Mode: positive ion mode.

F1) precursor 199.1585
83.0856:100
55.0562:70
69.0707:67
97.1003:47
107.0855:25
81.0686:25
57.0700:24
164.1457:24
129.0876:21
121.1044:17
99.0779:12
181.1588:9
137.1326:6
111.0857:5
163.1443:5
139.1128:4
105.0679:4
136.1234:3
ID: Not annotated. tR 24.9 min.

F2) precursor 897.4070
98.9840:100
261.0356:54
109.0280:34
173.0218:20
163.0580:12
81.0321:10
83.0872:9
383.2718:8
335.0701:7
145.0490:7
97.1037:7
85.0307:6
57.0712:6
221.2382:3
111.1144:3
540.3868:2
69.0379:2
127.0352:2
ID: Low-mass fragments fit 83.0872 C6H11+, 57.0712 C4H9+. tR 24.9 min.

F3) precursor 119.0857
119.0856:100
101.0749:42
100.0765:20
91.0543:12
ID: Ion formula probably C9H11+. May be an in-source fragment. tR 25.0 min.

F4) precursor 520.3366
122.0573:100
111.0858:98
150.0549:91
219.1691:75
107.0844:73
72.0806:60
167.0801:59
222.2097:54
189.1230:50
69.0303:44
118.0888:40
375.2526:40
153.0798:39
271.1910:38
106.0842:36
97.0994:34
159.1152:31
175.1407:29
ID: Low-mass fragments fit 106.0842 C4H12NO2+, 97.0994 C7H13+, 72.0806 C4H10N+. tR 25.4 min.

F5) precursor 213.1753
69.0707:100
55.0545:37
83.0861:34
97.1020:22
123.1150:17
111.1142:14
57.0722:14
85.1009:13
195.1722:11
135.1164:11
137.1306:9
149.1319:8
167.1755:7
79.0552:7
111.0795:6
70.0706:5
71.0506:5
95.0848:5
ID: Not annotated. tR 25.5 min.

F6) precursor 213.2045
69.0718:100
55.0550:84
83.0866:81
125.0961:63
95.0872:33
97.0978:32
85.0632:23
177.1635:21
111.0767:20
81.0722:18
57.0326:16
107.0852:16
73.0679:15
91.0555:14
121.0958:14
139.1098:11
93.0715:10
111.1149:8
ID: Not annotated. tR 25.5 min.

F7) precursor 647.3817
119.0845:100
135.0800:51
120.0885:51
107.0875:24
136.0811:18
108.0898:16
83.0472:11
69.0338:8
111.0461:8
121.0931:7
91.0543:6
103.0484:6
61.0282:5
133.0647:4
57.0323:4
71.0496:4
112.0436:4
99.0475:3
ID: Low-mass fragments fit 103.0484 C3H7N2O2+, 61.0282 C2H5O2+. tR 25.5 min.

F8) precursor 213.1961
55.0547:100 <C4H7+ (C8H18N2O lost)>
69.0698:89 <C5H9+ (C7H16N2O lost)>
83.0856:58 <C6H11+ (C6H14N2O lost)>
97.1005:39 <C7H13+ (C5H12N2O lost)>
121.1023:22 <C9H13+ (C3H12N2O lost)>
95.0881:20
139.1094:19
111.1143:15
71.0546:14
125.0942:13 <C8H13O+ (C4H12N2 lost)>
149.1299:12
81.0751:11
99.0831:10
93.0677:9
83.0495:9 <C5H7O+ (C7H18N2 lost)>
135.1185:9 <C10H15+ (C2H10N2O lost)>
57.0684:8 <C4H9+ (C8H16N2O lost)>
115.0714:7
ID: Likely formula C12H24N2O ([M+H]+, ion C12H25N2O+). (p = 0.83). tR 25.6 min.

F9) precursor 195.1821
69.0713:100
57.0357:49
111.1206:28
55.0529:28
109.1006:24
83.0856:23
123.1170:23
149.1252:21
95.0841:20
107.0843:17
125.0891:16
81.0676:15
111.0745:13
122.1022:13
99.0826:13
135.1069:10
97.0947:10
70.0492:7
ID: Low-mass fragments fit 55.0529 C4H7+. tR 25.6 min.

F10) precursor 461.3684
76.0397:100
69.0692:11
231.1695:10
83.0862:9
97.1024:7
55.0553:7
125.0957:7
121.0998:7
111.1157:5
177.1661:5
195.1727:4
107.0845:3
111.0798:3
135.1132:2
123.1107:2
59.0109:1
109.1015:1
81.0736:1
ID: Low-mass fragments fit 111.1157 C8H15+, 97.1024 C7H13+, 83.0862 C6H11+, 76.0397 C2H6NO2+, 69.0692 C5H9+, 55.0553 C4H7+. tR 25.6 min.

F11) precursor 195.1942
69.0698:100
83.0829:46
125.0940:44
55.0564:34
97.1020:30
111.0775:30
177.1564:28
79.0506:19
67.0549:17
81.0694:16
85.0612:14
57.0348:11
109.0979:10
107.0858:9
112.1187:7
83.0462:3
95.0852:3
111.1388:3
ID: Unassigned. tR 25.6 min.

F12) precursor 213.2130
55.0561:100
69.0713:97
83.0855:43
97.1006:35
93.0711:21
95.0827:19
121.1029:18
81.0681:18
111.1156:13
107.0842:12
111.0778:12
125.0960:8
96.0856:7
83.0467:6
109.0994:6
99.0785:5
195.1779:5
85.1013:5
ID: Not annotated. tR 25.6 min.

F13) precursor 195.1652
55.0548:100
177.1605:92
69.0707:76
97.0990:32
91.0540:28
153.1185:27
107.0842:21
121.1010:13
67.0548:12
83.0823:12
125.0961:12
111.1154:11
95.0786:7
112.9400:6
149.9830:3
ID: Precursor loses C3H6 to 153.1185. tR 25.6 min.

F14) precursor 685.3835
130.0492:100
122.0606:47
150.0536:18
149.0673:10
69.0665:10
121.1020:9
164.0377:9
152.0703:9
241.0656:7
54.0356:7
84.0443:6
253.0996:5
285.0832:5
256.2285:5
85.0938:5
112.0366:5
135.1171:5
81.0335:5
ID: Low-mass fragments fit 121.1020 C9H13+, 54.0356 C3H4N+. tR 25.6 min.

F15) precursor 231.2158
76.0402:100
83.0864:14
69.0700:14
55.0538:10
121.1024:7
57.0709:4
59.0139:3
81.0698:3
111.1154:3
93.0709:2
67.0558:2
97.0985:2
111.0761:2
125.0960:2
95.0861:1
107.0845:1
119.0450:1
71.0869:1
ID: No confident match or formula. tR 25.6 min.

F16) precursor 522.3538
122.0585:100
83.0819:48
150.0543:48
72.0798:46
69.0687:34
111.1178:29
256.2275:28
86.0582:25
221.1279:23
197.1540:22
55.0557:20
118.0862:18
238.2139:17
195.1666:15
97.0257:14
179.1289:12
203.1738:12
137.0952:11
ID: Low-mass fragments fit 118.0862 C5H12NO2+, 111.1178 C8H15+, 86.0582 C4H8NO+, 72.0798 C4H10N+, 69.0687 C5H9+, 55.0557 C4H7+. tR 25.7 min.

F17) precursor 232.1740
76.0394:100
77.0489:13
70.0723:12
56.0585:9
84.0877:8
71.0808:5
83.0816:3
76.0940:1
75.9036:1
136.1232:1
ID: Likely formula C11H22N2O3 ([M+H]+, ion C11H23N2O3+). The selected precursor is its M+1 isotope peak. (p = 0.80). tR 25.8 min.

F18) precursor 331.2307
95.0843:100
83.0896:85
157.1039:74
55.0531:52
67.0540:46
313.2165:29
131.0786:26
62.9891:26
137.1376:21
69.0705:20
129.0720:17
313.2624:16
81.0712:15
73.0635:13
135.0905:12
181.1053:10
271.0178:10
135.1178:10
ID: Low-mass fragments fit 135.1178 C10H15+, 81.0712 C6H9+, 69.0705 C5H9+, 55.0531 C4H7+. tR 25.8 min.

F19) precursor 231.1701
76.0401:100 <C2H6NO2+ (C9H17NO lost)>
55.0559:52 <C4H7+ (C7H16N2O3 lost)>
83.0853:13 <C6H11+ (C5H12N2O3 lost)>
69.0691:10 <C5H9+ (C6H14N2O3 lost)>
71.0849:8 <C5H11+ (C6H12N2O3 lost)>
107.0847:7 <C8H11+ (C3H12N2O3 lost)>
81.0609:7
59.0178:5
119.0839:4
102.8986:3
91.0483:2
109.1038:2
199.1509:1
ID: Likely formula C11H22N2O3 ([M+H]+, ion C11H23N2O3+). (p = 0.88). tR 25.8 min.

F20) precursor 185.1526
111.0769:100
69.0698:82 <C5H9+ (C6H12O2 lost)>
93.0673:77
107.0935:61
81.0712:58 <C6H9+ (C5H12O2 lost)>
55.0537:56 <C4H7+ (C7H14O2 lost)>
83.0484:56 <C5H7O+ (C6H14O lost)>
83.0871:53 <C6H11+ (C5H10O2 lost)>
70.0722:47
57.0686:28 <C4H9+ (C7H12O2 lost)>
167.1421:19 <C11H19O+ (H2O lost)>
125.1284:5
ID: Likely formula C11H20O2 ([M+H]+, ion C11H21O2+). (p = 0.89). tR 25.8 min.
Possible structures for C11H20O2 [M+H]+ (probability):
  Methyl citronellate, COC(=O)CC(C)CCC=C(C)C, p=0.32
  Xylarinic acid B, CCC(C)CC(C)C=C(C)C(=O)O, p=0.04
  other, p=0.64

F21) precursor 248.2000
105.0691:100 <C8H9+ (C8H17NO lost)>
57.0335:36 <C3H5O+ (C13H21N lost)>
122.0972:34 <C8H12N+ (C8H14O lost)>
109.0992:33 <C8H13+ (C8H13NO lost)>
149.0237:20
57.0658:12
106.0631:6 <C7H8N+ (C9H18O lost)>
103.0482:3
81.0648:1
ID: Tentatively N-(2-phenylethyl)octanamide, CCCCCCCC(=O)NCCc1ccccc1 (C16H25NO, [M+H]+). Class: Fatty Acyls. (p = 0.53). tR 26.0 min.
Possible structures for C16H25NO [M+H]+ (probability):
  N-(2-phenylethyl)octanamide, CCCCCCCC(=O)NCCc1ccccc1, p=0.53
  other, p=0.47

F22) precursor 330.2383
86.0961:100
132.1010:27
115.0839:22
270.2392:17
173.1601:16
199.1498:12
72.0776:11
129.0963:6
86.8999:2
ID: Low-mass fragments fit 86.0961 C5H12N+. Often a marker: 86.0961 (leucine or isoleucine immonium); isomers are possible. Ranked ion formulas (unconfirmed): C16H32N3O4+ 0.13. tR 26.0 min.

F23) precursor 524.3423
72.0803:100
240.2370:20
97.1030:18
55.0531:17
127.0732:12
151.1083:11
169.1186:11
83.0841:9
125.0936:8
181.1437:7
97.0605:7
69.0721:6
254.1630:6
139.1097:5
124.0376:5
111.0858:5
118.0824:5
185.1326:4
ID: Low-mass fragments fit 83.0841 C6H11+, 72.0803 C4H10N+, 55.0531 C4H7+. tR 26.1 min.

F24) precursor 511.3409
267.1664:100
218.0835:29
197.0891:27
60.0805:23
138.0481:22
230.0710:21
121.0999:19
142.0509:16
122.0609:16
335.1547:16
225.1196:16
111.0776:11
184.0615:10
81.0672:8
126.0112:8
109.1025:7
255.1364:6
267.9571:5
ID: Low-mass fragments fit 109.1025 C8H13+, 60.0805 C3H10N+. tR 26.2 min.

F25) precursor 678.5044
97.1002:100 <C7H13+>
71.0842:56 <C5H11+>
57.0698:41 <C4H9+>
83.0857:39 <C6H11+>
55.0515:31
81.0658:22
113.0958:21 <C7H13O+>
341.2519:21
537.4948:19
135.0806:17 <C9H11O+>
268.2584:15
207.2123:15 <C15H27+>
313.2695:12 <C19H37O3+>
282.2708:11
137.1364:11
95.0817:10
57.0286:10
67.0499:6
ID: Ion formula probably C36H73NO8P+. (p = 0.85). tR 26.3 min.

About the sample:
Organism: Streptomyces sp.
Acquired on: 6530A Q-TOF LC/MS
Project: Mexican Actinobacterial Isolates
Keywords: Streptomyces, Nocardia, Natural products
Accession: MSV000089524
